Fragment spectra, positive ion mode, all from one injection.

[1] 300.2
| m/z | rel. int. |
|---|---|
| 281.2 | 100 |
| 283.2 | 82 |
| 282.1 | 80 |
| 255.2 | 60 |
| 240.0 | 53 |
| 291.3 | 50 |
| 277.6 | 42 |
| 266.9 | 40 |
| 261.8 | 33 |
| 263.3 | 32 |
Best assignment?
Best ion formula, uncertain: C14H26N3O4+. The call may need more than this one scan. Retention 804 s.

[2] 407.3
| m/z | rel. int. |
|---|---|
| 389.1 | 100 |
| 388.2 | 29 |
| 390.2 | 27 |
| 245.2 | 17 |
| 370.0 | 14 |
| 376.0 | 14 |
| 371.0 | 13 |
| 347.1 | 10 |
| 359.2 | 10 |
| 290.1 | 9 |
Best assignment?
Best ion formula, uncertain: C23H39N2O4+. The call may need more than this one scan. Retention 345 s.

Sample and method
Organism or sample type: Actinobacteria
Instrument: amaZon ETD
Study design: Extracts of marine actinomycete strains from a culture library were grown in IPS-2 medium and extracted with ethyl acetate or butanol for metabolomic profiling. The design compares strains and extraction solvents, with no replicates.
Preparation in this study: 1 L cultures in IPS-2 medium extracted with EtOAc or BuOH; 100 ug analysed by LC-MS/MS on amaZon ETD ion trap.
This injection: method: amaZon ETD ion trap; extract: butanol; medium: IPS-2; strain: CNT335
Study: actinomycete CNQ796, CNQ027, CNP993, CNP994, CNT335, CNX449, CNX657 extracts
Keywords: actinobacteria
